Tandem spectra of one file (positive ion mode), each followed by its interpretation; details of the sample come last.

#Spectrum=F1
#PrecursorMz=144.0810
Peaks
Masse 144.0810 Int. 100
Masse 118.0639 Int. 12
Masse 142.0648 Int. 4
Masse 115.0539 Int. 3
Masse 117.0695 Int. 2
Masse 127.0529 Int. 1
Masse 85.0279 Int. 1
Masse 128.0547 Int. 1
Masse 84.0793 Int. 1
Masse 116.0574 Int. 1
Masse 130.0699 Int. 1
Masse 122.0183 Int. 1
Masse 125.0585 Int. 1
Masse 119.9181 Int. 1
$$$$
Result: The ion is C10H10N+. This scan alone may not settle the call. tR 1.3 min.

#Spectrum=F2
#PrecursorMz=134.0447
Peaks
Masse 88.0392 Int. 100 "C3H6NO2+ (CH2O2 lost)"
Masse 134.0445 Int. 93 "precursor"
Masse 116.0346 Int. 63 "C4H6NO3+ (H2O lost)"
Masse 116.0525 Int. 30
Masse 91.0547 Int. 15
Masse 106.0654 Int. 15
Masse 79.0532 Int. 14
Masse 87.0566 Int. 10
Masse 87.8778 Int. 10
Masse 107.9541 Int. 9
Masse 123.9634 Int. 7
Masse 105.0691 Int. 6
$$$$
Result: Ion C4H8NO4+, likely [M+H]+ of C4H7NO4; structure open. Likely class: Carboxylic acids and derivatives. This scan alone may not settle the call. tR 1.7 min.
Ranked candidates for C4H7NO4 [M+H]+: Aspartic acid, NC(CC(=O)O)C(=O)O 0.10; not listed 0.90

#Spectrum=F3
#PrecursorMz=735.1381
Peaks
Masse 379.0636 Int. 100 "C15H16NaO10+"
Masse 233.0268 Int. 32 "C6H10NaO8+"
Masse 147.0437 Int. 25 "C9H7O2+"
Masse 380.0696 Int. 22
Masse 177.0541 Int. 14 "C10H9O3+"
Masse 281.0764 Int. 12
Masse 493.1354 Int. 12 "C23H25O12+"
Masse 251.0667 Int. 11 "C14H12NaO3+"
Masse 119.0503 Int. 9
Masse 245.0797 Int. 8 "C14H13O4+"
Masse 425.1104 Int. 8
Masse 148.0475 Int. 7
Masse 325.1003 Int. 7
Masse 422.1153 Int. 7
Masse 159.0441 Int. 7 "C10H7O2+"
Masse 409.0789 Int. 7
Masse 391.1352 Int. 7 "C18H24NaO8+"
Masse 169.0251 Int. 6 "C9H6NaO2+"
Masse 351.0851 Int. 5
Masse 163.0374 Int. 5 "C7H8NaO3+"
Masse 249.0649 Int. 5
Masse 313.0768 Int. 5 "C10H17O11+"
Masse 269.0816 Int. 5 "C16H13O4+"
Masse 402.1895 Int. 5
Masse 179.0738 Int. 5
Masse 377.0743 Int. 5
Masse 207.0666 Int. 5
Masse 280.0610 Int. 5
Masse 346.0900 Int. 5
Masse 170.0590 Int. 5
Masse 299.0907 Int. 5 "C17H15O5+"
Masse 95.0843 Int. 4
Masse 459.2508 Int. 4
Masse 369.1253 Int. 4
Masse 391.1818 Int. 4
Masse 552.7933 Int. 4
$$$$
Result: [2M+Na]+ of C15H16O10; probably Coumaroyl + C6H9O8, O=C(C=Cc1ccc(O)cc1)OC(C(=O)O)C(O)C(O)C(O)C(=O)O or a near isomer. Another ion of the same compound would help confirm this. tR 1.4 min.

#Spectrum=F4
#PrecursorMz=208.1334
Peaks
Masse 208.1336 Int. 100 "precursor"
Masse 121.0650 Int. 25 "C8H9O+ (C4H9NO lost)"
Masse 175.0380 Int. 4
Masse 122.0672 Int. 3
Masse 198.0701 Int. 3
Masse 147.0434 Int. 3
Masse 118.0444 Int. 2
Masse 189.0562 Int. 2
Masse 151.0726 Int. 1
Masse 105.0709 Int. 1
Masse 135.0459 Int. 1
Masse 162.0901 Int. 1
Masse 194.0245 Int. 1
Masse 126.9557 Int. 1
Masse 177.1177 Int. 1
Masse 164.0217 Int. 1
Masse 177.0486 Int. 1
Masse 116.9851 Int. 1
Masse 149.0984 Int. 1
Masse 191.0450 Int. 1
Masse 123.0825 Int. 1
Masse 163.0809 Int. 1
Masse 86.0967 Int. 1
Masse 133.0669 Int. 1
Masse 135.0797 Int. 1
Masse 137.0570 Int. 1
Masse 149.9976 Int. 1
Masse 178.1176 Int. 1
Masse 149.0564 Int. 1
Masse 161.0564 Int. 1
Masse 178.0865 Int. 1
Masse 204.2322 Int. 1
Masse 91.0366 Int. 1
Masse 119.0473 Int. 1
Masse 158.9970 Int. 1
Masse 192.0446 Int. 1
$$$$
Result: The ion is C12H18NO2+. This scan alone may not settle the call. tR 1.6 min.

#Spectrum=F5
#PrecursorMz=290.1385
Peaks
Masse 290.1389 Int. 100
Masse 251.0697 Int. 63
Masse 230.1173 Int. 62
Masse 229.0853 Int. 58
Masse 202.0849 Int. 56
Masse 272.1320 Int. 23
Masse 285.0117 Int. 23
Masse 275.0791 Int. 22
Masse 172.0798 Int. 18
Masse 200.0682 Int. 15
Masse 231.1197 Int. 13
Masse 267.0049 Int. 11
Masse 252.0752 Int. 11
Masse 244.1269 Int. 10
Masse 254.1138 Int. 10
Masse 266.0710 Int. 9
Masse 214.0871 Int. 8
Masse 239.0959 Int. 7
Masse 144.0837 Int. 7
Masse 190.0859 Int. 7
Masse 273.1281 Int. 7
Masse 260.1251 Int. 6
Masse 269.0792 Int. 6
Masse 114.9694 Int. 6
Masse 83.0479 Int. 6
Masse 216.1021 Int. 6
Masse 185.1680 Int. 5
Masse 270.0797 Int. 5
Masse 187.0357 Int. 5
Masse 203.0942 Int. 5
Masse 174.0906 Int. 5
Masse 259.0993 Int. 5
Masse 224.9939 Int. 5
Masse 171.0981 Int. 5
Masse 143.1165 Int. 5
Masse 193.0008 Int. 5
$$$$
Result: Best ion formula, uncertain: C16H20NO4+. This scan alone may not settle the call. tR 1.1 min.

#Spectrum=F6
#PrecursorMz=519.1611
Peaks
Masse 205.0977 Int. 100 "C11H13N2O2+"
Masse 188.0708 Int. 90 "C11H10NO2+"
Masse 146.0603 Int. 28 "C9H8NO+"
Masse 189.0737 Int. 16
Masse 259.0963 Int. 13 "C15H15O4+"
Masse 206.0992 Int. 10
Masse 118.0650 Int. 8 "C8H8N+"
Masse 159.0917 Int. 6 "C10H11N2+"
Masse 144.0812 Int. 5 "C10H10N+"
Masse 147.0635 Int. 4
Masse 193.0506 Int. 3
Masse 260.0981 Int. 3
Masse 132.0799 Int. 3
Masse 170.0599 Int. 3
Masse 147.0449 Int. 2
Masse 229.0504 Int. 2
Masse 117.0586 Int. 2
Masse 143.0732 Int. 2
Masse 207.1053 Int. 1
Masse 229.0938 Int. 1
Masse 209.0453 Int. 1
Masse 160.0745 Int. 1
Masse 265.0815 Int. 1
$$$$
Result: Best ion formula, uncertain: C24H27N2O11+. tR 1.3 min.

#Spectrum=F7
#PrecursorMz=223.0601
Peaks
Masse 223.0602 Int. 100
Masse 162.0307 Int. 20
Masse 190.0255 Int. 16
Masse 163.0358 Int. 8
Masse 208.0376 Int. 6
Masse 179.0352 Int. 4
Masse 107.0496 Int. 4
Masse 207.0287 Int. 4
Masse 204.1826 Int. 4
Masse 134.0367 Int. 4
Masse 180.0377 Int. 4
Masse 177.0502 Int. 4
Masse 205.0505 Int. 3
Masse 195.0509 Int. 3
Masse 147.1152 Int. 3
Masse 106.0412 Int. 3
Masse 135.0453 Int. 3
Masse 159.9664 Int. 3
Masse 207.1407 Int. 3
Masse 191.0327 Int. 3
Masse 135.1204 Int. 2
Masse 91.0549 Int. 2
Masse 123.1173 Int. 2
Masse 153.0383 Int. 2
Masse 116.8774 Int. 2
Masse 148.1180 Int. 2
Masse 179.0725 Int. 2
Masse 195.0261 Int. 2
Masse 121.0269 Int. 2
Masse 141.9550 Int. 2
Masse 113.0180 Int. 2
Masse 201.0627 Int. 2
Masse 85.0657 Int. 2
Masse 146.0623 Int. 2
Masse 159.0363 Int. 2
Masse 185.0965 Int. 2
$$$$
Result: [M+H]+ of C11H10O5; a weak lead is Isofraxidin, COc1cc2ccc(=O)oc2c(OC)c1O or something close to it. tR 1.7 min.

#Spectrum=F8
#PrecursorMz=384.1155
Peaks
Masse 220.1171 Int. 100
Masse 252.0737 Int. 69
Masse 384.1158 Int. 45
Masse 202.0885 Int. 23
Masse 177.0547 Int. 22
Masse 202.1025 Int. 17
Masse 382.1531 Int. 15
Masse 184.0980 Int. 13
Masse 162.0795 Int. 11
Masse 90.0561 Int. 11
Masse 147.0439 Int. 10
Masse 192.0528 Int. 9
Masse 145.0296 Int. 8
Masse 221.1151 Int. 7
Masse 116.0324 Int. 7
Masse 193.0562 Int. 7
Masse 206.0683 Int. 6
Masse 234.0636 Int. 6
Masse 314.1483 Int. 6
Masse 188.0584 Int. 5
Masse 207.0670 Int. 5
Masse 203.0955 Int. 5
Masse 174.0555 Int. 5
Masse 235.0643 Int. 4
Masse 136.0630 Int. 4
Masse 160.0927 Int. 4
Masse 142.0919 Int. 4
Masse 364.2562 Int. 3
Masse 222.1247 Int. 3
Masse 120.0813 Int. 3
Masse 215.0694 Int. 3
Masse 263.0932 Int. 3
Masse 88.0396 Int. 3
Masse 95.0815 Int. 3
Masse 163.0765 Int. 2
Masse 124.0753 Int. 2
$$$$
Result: The ion is C14H18N5O8+. tR 1.2 min.

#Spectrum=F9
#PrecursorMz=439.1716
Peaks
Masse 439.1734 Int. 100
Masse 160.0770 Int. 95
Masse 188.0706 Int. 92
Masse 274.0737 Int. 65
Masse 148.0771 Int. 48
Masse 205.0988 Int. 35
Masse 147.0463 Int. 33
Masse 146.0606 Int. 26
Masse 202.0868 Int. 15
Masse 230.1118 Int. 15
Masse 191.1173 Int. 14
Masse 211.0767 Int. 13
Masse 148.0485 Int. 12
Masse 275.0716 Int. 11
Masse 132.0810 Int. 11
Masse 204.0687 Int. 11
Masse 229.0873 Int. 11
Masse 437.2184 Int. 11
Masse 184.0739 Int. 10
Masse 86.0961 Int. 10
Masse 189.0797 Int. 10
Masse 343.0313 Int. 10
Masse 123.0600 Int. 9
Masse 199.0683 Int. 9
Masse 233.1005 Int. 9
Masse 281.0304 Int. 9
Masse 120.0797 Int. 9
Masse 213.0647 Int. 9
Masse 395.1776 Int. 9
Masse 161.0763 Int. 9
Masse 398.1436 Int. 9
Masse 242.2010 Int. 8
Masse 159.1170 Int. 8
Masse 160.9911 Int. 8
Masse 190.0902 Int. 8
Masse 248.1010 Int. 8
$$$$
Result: Best ion formula, uncertain: C20H27N2O9+. This scan alone may not settle the call. tR 1.3 min.

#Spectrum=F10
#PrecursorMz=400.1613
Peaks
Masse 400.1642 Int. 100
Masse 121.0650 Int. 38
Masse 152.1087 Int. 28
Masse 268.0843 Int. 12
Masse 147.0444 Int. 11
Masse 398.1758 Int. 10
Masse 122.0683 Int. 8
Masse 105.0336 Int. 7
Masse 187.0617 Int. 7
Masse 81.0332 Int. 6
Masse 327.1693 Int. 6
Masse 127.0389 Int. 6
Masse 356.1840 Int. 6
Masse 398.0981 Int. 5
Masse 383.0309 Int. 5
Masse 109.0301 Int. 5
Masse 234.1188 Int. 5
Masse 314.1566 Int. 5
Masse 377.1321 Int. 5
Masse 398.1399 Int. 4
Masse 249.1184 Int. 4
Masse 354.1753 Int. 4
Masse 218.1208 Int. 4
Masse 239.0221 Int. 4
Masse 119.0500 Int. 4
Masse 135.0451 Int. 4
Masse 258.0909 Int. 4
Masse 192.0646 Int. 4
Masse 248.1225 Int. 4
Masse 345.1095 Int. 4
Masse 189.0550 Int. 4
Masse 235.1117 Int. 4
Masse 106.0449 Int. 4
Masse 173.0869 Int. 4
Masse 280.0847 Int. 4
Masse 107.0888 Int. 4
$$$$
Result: Fragments with one fitting formula: 127.0389 C6H7O3+, 121.0650 C8H9O+. No confident formula. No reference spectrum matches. tR 1.2 min.

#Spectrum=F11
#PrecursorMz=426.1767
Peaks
Masse 264.1224 Int. 100 "C14H18NO4+"
Masse 426.1763 Int. 25 "precursor"
Masse 265.1298 Int. 13 "C14H19NO4+•"
Masse 219.0871 Int. 7 "C9H15O6+"
Masse 147.0432 Int. 5 "C9H7O2+"
Masse 205.0720 Int. 5
Masse 220.0972 Int. 5 "C12H14NO3+"
Masse 266.1326 Int. 4
Masse 177.0772 Int. 3
Masse 120.0785 Int. 3
Masse 424.1650 Int. 3
Masse 176.0692 Int. 2
Masse 204.0674 Int. 2
Masse 246.1150 Int. 2
Masse 262.1136 Int. 2
Masse 424.1097 Int. 2
Masse 130.0488 Int. 2
Masse 244.0751 Int. 2
Masse 263.0978 Int. 2
Masse 127.0335 Int. 2
Masse 134.0576 Int. 2
Masse 148.0575 Int. 2
Masse 143.1208 Int. 2
Masse 174.0578 Int. 2
Masse 247.1360 Int. 2
Masse 121.0639 Int. 2
Masse 176.9929 Int. 1
Masse 190.0458 Int. 1
Masse 171.0800 Int. 1
Masse 408.0883 Int. 1
Masse 250.1074 Int. 1
Masse 204.0992 Int. 1
Masse 119.0542 Int. 1
Masse 264.0768 Int. 1
Masse 145.0621 Int. 1
Masse 203.0880 Int. 1
$$$$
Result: Ion C20H28NO9+, likely [M+H]+ of C20H27NO9; structure open. tR 1.4 min.

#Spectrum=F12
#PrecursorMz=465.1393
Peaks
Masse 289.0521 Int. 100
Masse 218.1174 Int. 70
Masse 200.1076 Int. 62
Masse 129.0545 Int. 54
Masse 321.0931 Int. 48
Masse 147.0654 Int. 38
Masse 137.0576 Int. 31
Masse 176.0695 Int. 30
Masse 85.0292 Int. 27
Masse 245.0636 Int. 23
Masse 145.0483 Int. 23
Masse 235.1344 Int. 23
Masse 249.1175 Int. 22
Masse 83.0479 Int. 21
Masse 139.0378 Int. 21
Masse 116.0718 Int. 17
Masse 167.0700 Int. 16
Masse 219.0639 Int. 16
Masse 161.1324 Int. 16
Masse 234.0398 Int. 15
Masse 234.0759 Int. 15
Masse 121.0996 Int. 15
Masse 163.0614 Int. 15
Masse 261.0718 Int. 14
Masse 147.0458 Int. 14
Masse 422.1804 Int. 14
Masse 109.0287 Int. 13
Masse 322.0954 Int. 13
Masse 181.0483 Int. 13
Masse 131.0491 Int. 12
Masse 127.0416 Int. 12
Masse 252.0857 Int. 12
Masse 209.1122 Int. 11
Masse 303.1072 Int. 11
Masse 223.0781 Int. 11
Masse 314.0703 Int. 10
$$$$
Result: The ion is C22H25O11+. This scan alone may not settle the call. Much of the strong signal is not assigned to this ion. tR 1.7 min.

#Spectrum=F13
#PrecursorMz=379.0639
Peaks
Masse 379.0645 Int. 100 "precursor"
Masse 233.0257 Int. 41 "C6H10NaO8+"
Masse 147.0449 Int. 24 "C9H7O2+"
Masse 169.0258 Int. 14 "C9H6NaO2+"
Masse 218.0812 Int. 12
Masse 218.1171 Int. 10
Masse 200.1058 Int. 10
Masse 313.1426 Int. 6
Masse 119.0496 Int. 4 "C8H7O+"
Masse 148.0468 Int. 4
Masse 229.0858 Int. 3
Masse 173.0797 Int. 3
Masse 215.0250 Int. 3
Masse 362.1269 Int. 3
Masse 200.0697 Int. 3
Masse 344.1119 Int. 2
Masse 170.0331 Int. 2
Masse 85.0308 Int. 2
Masse 377.1444 Int. 2
Masse 271.0930 Int. 2
Masse 360.2315 Int. 2
Masse 187.0221 Int. 2 "C5H8NaO6+"
Masse 219.1203 Int. 2
Masse 220.0401 Int. 2
Masse 362.2513 Int. 2
Masse 234.0314 Int. 2
Masse 177.0574 Int. 2
Masse 216.1212 Int. 1
Masse 223.1110 Int. 1
Masse 255.0624 Int. 1
Masse 255.1355 Int. 1
Masse 203.0483 Int. 1
Masse 199.1434 Int. 1
Masse 257.0776 Int. 1
Masse 127.0373 Int. 1
Masse 260.0966 Int. 1
$$$$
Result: Ion C15H16NaO10+, likely [M+Na]+ of C15H16O10; structure open. tR 1.5 min.
Ranked candidates for C15H16O10 [M+Na]+: Coumaroyl + C6H9O8, O=C(C=Cc1ccc(O)cc1)OC(C(=O)O)C(O)C(O)C(O)C(=O)O 0.21; not listed 0.79

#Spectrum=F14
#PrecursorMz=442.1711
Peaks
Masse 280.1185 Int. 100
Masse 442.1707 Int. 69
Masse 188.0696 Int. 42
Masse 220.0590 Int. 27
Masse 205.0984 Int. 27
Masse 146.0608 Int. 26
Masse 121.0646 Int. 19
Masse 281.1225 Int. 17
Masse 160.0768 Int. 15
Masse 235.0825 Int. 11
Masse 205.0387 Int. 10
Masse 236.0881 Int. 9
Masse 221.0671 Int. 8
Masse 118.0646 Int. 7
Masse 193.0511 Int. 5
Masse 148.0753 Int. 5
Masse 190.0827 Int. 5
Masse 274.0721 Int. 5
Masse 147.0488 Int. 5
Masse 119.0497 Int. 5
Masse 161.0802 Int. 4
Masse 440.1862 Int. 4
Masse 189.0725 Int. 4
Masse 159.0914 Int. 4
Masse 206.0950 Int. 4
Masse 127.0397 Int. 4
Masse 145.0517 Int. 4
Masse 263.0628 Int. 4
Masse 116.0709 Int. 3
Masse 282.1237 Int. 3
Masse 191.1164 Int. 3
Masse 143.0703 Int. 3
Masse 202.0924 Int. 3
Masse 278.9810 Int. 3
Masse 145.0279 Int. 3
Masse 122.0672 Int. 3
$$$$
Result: Neutral losses: C6H10O5 to 280.1185. Fragments with one fitting formula: 121.0646 C8H9O+, 118.0646 C8H8N+. No confident formula. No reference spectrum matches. tR 1.2 min.

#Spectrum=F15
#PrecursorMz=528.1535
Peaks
Masse 245.0811 Int. 100 "C14H13O4+"
Masse 175.0387 Int. 100 "C10H7O3+"
Masse 246.0848 Int. 16
Masse 176.0424 Int. 11
Masse 227.0698 Int. 11 "C14H11O3+"
Masse 217.0865 Int. 10 "C13H13O3+"
Masse 528.1563 Int. 9 "precursor"
Masse 203.0712 Int. 8
Masse 223.0608 Int. 6 "C11H11O5+"
Masse 147.0425 Int. 3
Masse 407.1332 Int. 2
Masse 218.0849 Int. 2
Masse 85.0295 Int. 2
Masse 199.0734 Int. 2
Masse 163.0406 Int. 2
Masse 274.0701 Int. 1
Masse 408.1349 Int. 1
Masse 187.0376 Int. 1
Masse 247.0899 Int. 1
Masse 177.0488 Int. 1
Masse 127.0391 Int. 1
$$$$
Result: Best ion formula, uncertain: C23H30NO11S+. tR 1.5 min.

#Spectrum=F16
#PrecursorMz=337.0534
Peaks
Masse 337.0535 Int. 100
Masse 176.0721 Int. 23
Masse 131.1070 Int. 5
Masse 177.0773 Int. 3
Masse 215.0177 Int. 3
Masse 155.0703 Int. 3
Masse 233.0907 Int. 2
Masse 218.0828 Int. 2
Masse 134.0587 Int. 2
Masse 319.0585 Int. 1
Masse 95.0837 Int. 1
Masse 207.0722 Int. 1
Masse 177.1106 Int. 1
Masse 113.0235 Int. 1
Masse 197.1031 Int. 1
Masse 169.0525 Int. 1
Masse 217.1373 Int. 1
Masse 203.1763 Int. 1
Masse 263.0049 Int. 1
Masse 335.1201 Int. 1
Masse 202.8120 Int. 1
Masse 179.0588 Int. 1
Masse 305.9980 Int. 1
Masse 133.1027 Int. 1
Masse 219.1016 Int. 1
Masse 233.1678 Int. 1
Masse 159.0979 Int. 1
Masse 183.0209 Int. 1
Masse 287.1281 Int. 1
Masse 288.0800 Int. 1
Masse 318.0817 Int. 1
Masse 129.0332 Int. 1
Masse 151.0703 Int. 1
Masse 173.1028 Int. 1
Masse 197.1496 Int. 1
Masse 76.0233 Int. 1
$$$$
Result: Fragments with one fitting formula: 155.0703 C8H11O3+, 131.1070 C7H15O2+, 113.0235 C5H5O3+. No confident formula. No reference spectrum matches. tR 1.6 min.

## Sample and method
Organism: Citrus sinensis
Acquired on: maXis 4G
Preparation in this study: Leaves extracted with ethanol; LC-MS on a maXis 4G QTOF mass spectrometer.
Material: leaf
Method: maXis 4G LC-MS
Extract: ethanol
Data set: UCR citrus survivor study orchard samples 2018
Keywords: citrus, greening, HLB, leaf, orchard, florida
